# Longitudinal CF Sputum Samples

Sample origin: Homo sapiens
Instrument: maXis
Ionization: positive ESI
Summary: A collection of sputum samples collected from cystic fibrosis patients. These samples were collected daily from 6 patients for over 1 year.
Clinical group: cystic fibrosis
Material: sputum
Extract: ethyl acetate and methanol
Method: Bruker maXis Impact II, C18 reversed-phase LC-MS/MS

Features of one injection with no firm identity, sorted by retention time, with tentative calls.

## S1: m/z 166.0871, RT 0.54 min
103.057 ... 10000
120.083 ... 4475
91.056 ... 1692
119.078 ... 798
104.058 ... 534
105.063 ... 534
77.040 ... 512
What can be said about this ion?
Tentative composition C9H12NO2+. Much of the strong signal is not assigned to this ion.

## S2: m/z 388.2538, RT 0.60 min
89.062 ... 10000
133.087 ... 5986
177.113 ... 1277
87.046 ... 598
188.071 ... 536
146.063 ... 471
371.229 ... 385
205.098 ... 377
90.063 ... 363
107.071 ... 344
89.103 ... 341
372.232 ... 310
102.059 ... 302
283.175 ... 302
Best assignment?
Ion formula C16H38NO9+; adduct and structure open. A better scan would help confirm this. Much of the strong signal is not assigned to this ion.

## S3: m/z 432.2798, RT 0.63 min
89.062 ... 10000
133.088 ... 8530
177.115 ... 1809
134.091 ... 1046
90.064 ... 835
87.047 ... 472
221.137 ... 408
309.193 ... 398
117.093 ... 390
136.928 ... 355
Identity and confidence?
Tentative composition C18H42NO10+. A better scan would help confirm this. Much of the strong signal is not assigned to this ion.

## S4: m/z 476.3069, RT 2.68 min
133.086 ... 10000 <C6H13O3+>
89.062 ... 3726
459.281 ... 3535 <C20H43O11+ (loss of NH3)>
87.046 ... 1368
254.031 ... 1315
232.041 ... 1206
129.067 ... 1188
310.840 ... 1061
175.023 ... 952
178.118 ... 906
136.064 ... 861
291.154 ... 852
284.048 ... 816
223.996 ... 798
158.096 ... 789
150.008 ... 762
157.057 ... 743
201.086 ... 716
What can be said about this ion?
[M+NH4]+ of C20H42O11, probably decaethylene glycol, OCCOCCOCCOCCOCCOCCOCCOCCOCCOCCO.
Possible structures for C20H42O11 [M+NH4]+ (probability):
- decaethylene glycol, OCCOCCOCCOCCOCCOCCOCCOCCOCCOCCO 85%
- none of these 15%

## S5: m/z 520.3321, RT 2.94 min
133.086 ... 10000 <C6H13O3+>
89.062 ... 4136
177.112 ... 4109
503.306 ... 1229
239.149 ... 881
195.121 ... 806
504.307 ... 601
136.077 ... 533
505.308 ... 519
459.286 ... 495 <C20H43O11+ (loss of C2H7NO)>
276.113 ... 488
134.089 ... 468
415.247 ... 454
173.095 ... 433
175.104 ... 389
374.422 ... 375
503.413 ... 372
410.110 ... 365
Which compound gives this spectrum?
[M+NH4]+ of C22H46O12, probably undecaethylene glycol, OCCOCCOCCOCCOCCOCCOCCOCCOCCOCCOCCO. A better scan would help confirm this.
Possible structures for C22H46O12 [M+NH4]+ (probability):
- undecaethylene glycol, OCCOCCOCCOCCOCCOCCOCCOCCOCCOCCOCCO 79%
- CCOC(O)COCCOCCOCCOCCOCCOCCOCCOCCOCCO 5%
- none of these 16%

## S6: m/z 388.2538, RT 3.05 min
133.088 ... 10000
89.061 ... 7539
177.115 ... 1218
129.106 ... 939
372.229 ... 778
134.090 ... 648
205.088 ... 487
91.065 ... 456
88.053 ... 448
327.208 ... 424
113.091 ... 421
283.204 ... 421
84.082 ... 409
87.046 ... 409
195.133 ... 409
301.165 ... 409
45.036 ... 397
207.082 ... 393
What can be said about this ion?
Ion formula C16H38NO9+; adduct and structure open.

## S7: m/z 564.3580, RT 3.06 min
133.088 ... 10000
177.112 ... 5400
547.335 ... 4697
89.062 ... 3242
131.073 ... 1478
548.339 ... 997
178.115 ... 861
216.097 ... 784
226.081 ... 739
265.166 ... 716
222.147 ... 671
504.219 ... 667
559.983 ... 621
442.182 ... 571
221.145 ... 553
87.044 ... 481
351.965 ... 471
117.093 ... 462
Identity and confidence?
Ion formula C24H54NO13+; adduct and structure open. A better scan would help confirm this.

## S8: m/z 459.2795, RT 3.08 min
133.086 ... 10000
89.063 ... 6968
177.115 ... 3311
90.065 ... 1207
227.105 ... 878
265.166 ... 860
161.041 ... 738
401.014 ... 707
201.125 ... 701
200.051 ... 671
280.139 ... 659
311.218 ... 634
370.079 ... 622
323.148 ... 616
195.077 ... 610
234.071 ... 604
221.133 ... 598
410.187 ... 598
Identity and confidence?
[M+H]+ of C20H42O11, probably decaethylene glycol, OCCOCCOCCOCCOCCOCCOCCOCCOCCOCCO. Much of the strong signal is not assigned to this ion.

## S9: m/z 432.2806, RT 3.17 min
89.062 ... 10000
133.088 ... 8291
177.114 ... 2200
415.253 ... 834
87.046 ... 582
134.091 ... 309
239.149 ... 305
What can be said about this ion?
Tentative composition C18H42NO10+. A better scan would help confirm this.

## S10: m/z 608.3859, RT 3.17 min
133.087 ... 10000 <C6H13O3+>
177.114 ... 4077 <C8H17O4+>
89.062 ... 3896
591.356 ... 2421
592.363 ... 1626
221.139 ... 768 <C10H21O5+>
283.176 ... 742 <C12H27O7+>
134.088 ... 686
175.096 ... 669
178.115 ... 664
184.073 ... 569
498.333 ... 565 <C23H48NO10+ (loss of C3H10O4)>
222.151 ... 561 <C13H20NO2+>
114.060 ... 539
195.129 ... 539
353.223 ... 526
244.114 ... 505 <C18H14N+>
286.163 ... 505
What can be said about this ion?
[M+NH4]+ of C26H54O14, probably HO-PEG13-OH, OCCOCCOCCOCCOCCOCCOCCOCCOCCOCCOCCOCCOCCO.
Possible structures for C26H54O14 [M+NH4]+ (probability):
- HO-PEG13-OH, OCCOCCOCCOCCOCCOCCOCCOCCOCCOCCOCCOCCOCCO 88%
- none of these 12%

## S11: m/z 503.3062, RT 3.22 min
133.088 ... 10000 <C6H13O3+>
89.063 ... 3792
177.115 ... 2277
90.064 ... 801
179.117 ... 723
131.072 ... 706 <C6H11O3+>
107.073 ... 611
117.096 ... 522
133.123 ... 499 <C7H17O2+>
192.108 ... 397
181.092 ... 387
130.050 ... 360
201.123 ... 333
455.164 ... 326
356.107 ... 312
160.079 ... 302
220.129 ... 302
229.121 ... 302
What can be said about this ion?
[M+H]+ of C22H46O12, probably undecaethylene glycol, OCCOCCOCCOCCOCCOCCOCCOCCOCCOCCOCCO. A better scan would help confirm this.
Possible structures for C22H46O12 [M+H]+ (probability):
- undecaethylene glycol, OCCOCCOCCOCCOCCOCCOCCOCCOCCOCCOCCO 79%
- none of these 21%

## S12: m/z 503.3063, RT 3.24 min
89.062 ... 10000
133.087 ... 8804 <C6H13O3+>
177.114 ... 2920 <C8H17O4+>
134.094 ... 1477
87.047 ... 1263
271.126 ... 915
90.063 ... 732
120.082 ... 732
86.100 ... 706
135.101 ... 685
382.125 ... 668
341.070 ... 579
110.078 ... 540
311.076 ... 540
187.120 ... 519
416.651 ... 506
107.076 ... 485
195.038 ... 485
Which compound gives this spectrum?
[M+H]+ of C22H46O12, probably undecaethylene glycol, OCCOCCOCCOCCOCCOCCOCCOCCOCCOCCOCCO.
Possible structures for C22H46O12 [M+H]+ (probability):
- undecaethylene glycol, OCCOCCOCCOCCOCCOCCOCCOCCOCCOCCOCCO 85%
- none of these 15%

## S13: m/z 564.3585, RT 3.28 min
133.087 ... 10000 <C6H13O3+>
89.062 ... 4497
177.112 ... 3938 <C8H17O4+>
547.331 ... 2856
221.139 ... 1028 <C10H21O5+>
134.091 ... 776
548.331 ... 639 <C23H50NO13+ (loss of CH4)>
131.071 ... 581 <C6H11O3+>
265.164 ... 508
178.114 ... 354
87.044 ... 342
503.309 ... 322
309.201 ... 300
What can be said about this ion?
[M+NH4]+ of C24H50O13, probably dodecaethylene glycol, OCCOCCOCCOCCOCCOCCOCCOCCOCCOCCOCCOCCO. A better scan would help confirm this.
Possible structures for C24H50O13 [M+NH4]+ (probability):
- dodecaethylene glycol, OCCOCCOCCOCCOCCOCCOCCOCCOCCOCCOCCOCCO 77%
- OCCOCCOCCOCCOCCOCCCCOCCOCCOCCOCCOCCOO 4%
- COC(COCCOCCOCCOCCOCCOCCOCCOCCOCCOCCO)OC 3%
- none of these 16%

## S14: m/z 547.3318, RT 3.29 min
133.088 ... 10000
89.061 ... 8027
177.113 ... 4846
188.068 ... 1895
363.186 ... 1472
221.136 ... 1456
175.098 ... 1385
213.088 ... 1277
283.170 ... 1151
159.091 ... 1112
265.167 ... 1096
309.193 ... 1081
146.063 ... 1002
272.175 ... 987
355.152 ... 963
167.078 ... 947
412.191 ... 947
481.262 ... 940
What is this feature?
Ion formula C24H51O13+; adduct and structure open. Much of the strong signal is not assigned to this ion.

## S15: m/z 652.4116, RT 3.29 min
133.087 ... 10000 <C6H13O3+>
177.113 ... 6611 <C8H17O4+>
635.376 ... 2490
89.061 ... 1467 <C4H9O2+>
221.136 ... 1230
265.167 ... 1186 <C12H25O6+>
511.391 ... 1045
633.317 ... 1008
405.870 ... 964
385.169 ... 941
310.193 ... 912
551.301 ... 912
84.090 ... 905
283.024 ... 897
640.297 ... 853
117.093 ... 837
438.754 ... 830
87.056 ... 815
What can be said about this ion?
[M+NH4]+ of C28H58O15, probably HO-PEG14-OH, OCCOCCOCCOCCOCCOCCOCCOCCOCCOCCOCCOCCOCCOCCO.
Possible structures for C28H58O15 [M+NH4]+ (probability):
- HO-PEG14-OH, OCCOCCOCCOCCOCCOCCOCCOCCOCCOCCOCCOCCOCCOCCO 85%
- none of these 15%

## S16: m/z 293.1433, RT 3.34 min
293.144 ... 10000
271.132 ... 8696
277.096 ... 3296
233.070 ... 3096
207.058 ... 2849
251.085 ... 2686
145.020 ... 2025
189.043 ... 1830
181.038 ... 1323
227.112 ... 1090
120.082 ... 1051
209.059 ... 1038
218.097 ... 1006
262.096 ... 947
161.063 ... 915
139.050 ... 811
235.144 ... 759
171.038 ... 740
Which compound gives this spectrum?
Likely calcium adduct ion: CaC15H25O3+.

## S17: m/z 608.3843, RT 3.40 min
133.087 ... 10000 <C6H13O3+>
177.113 ... 3621 <C8H17O4+>
89.062 ... 3521
591.360 ... 2676 <C26H55O14+ (loss of NH3)>
221.139 ... 970 <C10H21O5+>
608.380 ... 880
592.362 ... 665
87.046 ... 597
131.072 ... 586 <C6H11O3+>
134.090 ... 559
175.097 ... 530 <C8H15O4+>
265.165 ... 400
283.176 ... 322
309.195 ... 312
What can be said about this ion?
[M+NH4]+ of C26H54O14, probably HO-PEG13-OH, OCCOCCOCCOCCOCCOCCOCCOCCOCCOCCOCCOCCOCCO.
Possible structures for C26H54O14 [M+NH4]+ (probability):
- HO-PEG13-OH, OCCOCCOCCOCCOCCOCCOCCOCCOCCOCCOCCOCCOCCO 85%
- none of these 15%

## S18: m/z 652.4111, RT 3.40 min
133.088 ... 10000 <C6H13O3+>
177.114 ... 6904 <C8H17O4+>
89.064 ... 2681
635.380 ... 2681
221.140 ... 1799 <C10H21O5+>
178.113 ... 1080
415.244 ... 1062
446.167 ... 1024
87.049 ... 868
309.198 ... 862
175.099 ... 850
139.087 ... 806
187.070 ... 737
84.047 ... 731
116.072 ... 699
441.266 ... 699
447.532 ... 699
143.118 ... 681
Which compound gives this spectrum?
[M+NH4]+ of C28H58O15, probably HO-PEG14-OH, OCCOCCOCCOCCOCCOCCOCCOCCOCCOCCOCCOCCOCCOCCO. Class: Organooxygen compounds.
Possible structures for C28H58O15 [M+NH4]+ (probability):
- HO-PEG14-OH, OCCOCCOCCOCCOCCOCCOCCOCCOCCOCCOCCOCCOCCOCCO 85%
- none of these 15%

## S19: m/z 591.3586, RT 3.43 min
133.087 ... 10000 <C6H13O3+>
89.063 ... 3948
177.114 ... 1093 <C8H17O4+>
588.301 ... 915
246.156 ... 709
133.116 ... 704
136.075 ... 661
175.100 ... 652
129.105 ... 632
131.068 ... 627
410.162 ... 594
553.613 ... 580
262.042 ... 570
377.193 ... 565
221.142 ... 561
201.072 ... 541 <C16H9+>
439.075 ... 541
348.943 ... 537
Annotation?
[M+H]+ of C26H54O14, probably HO-PEG13-OH, OCCOCCOCCOCCOCCOCCOCCOCCOCCOCCOCCOCCOCCO.
Possible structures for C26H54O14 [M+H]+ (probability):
- HO-PEG13-OH, OCCOCCOCCOCCOCCOCCOCCOCCOCCOCCOCCOCCOCCO 85%
- none of these 15%

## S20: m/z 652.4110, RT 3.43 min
133.087 ... 10000 <C6H13O3+>
89.062 ... 3594
177.113 ... 2920 <C8H17O4+>
635.389 ... 1935 <C28H59O15+ (loss of NH3)>
221.140 ... 1506 <C10H21O5+>
134.088 ... 1281
178.120 ... 1151
136.078 ... 820
131.074 ... 796
635.433 ... 630
133.118 ... 577
135.092 ... 521
357.183 ... 517
107.075 ... 505
365.219 ... 505
229.152 ... 489
591.369 ... 489
353.215 ... 477 <C23H29O3+>
Best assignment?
[M+NH4]+ of C28H58O15, probably HO-PEG14-OH, OCCOCCOCCOCCOCCOCCOCCOCCOCCOCCOCCOCCOCCOCCO. A better scan would help confirm this.
Possible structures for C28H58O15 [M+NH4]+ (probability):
- HO-PEG14-OH, OCCOCCOCCOCCOCCOCCOCCOCCOCCOCCOCCOCCOCCOCCO 72%
- none of these 28%

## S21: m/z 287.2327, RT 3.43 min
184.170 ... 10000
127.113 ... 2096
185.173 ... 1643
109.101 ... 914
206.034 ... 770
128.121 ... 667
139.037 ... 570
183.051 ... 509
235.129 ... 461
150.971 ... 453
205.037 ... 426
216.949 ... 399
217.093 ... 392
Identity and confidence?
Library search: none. Candidate ion formulas, none certain: C15H31N2O3+ 0.33.

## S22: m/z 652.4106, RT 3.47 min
133.087 ... 10000 <C6H13O3+>
177.113 ... 4456 <C8H17O4+>
89.062 ... 4248
635.385 ... 3079 <C28H59O15+ (loss of NH3)>
652.413 ... 2065 <C28H62NO15+ (precursor)>
221.138 ... 972 <C10H21O5+>
87.047 ... 753
265.164 ... 724
636.383 ... 724 <C27H58NO15+ (loss of CH4)>
134.090 ... 670
175.096 ... 628
353.220 ... 574 <C16H33O8+>
131.072 ... 563 <C6H11O3+>
117.093 ... 516
179.126 ... 413
178.118 ... 358
219.125 ... 352
267.179 ... 352
Annotation?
[M+NH4]+ of C28H58O15, probably HO-PEG14-OH, OCCOCCOCCOCCOCCOCCOCCOCCOCCOCCOCCOCCOCCOCCO.
Possible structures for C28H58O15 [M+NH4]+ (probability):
- HO-PEG14-OH, OCCOCCOCCOCCOCCOCCOCCOCCOCCOCCOCCOCCOCCOCCO 86%
- none of these 14%

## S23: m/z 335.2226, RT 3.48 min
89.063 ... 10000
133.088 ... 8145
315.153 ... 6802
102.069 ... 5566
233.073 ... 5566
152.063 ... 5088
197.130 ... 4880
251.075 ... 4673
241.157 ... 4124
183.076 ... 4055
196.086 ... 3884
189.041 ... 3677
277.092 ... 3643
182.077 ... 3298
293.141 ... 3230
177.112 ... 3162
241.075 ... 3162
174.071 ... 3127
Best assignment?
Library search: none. Formula: undetermined. Small ions: 133.088 C6H13O3+.

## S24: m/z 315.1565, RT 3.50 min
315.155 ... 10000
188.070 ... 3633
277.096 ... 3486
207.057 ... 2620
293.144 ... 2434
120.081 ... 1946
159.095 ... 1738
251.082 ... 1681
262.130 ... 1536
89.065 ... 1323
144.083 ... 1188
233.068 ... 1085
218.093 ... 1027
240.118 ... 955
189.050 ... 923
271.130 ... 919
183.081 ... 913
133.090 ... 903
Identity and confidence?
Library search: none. Formula: undetermined. Small ions: 120.081 C8H10N+.

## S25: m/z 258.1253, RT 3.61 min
116.062 ... 10000 <C9H8+•>
115.055 ... 7988 <C9H7+ (loss of C4H14ClNO2)>
168.058 ... 5962 <C9H11ClN+ (loss of C4H10O2)>
133.091 ... 2466
153.032 ... 2004
167.086 ... 1752
152.062 ... 1183
170.060 ... 1129
151.029 ... 1083
165.069 ... 922 <C7H14ClO2+ (loss of C6H7N)>
127.045 ... 776
224.101 ... 722
117.056 ... 692
149.011 ... 660
152.035 ... 614
170.109 ... 538
91.057 ... 530
166.075 ... 499
Annotation?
Tentatively CC(NC(C)(C)CO)C(O)c1cccc(Cl)c1 (C13H20ClNO2, [M+H]+).
Possible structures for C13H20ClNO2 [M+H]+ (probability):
- CC(NC(C)(C)CO)C(O)c1cccc(Cl)c1 57%
- COCC(C)OC(c1cccc(Cl)c1)C(C)N 4%
- CC(NC(C)(C)CO)C(O)c1ccc(Cl)cc1 4%
- none of these 35%
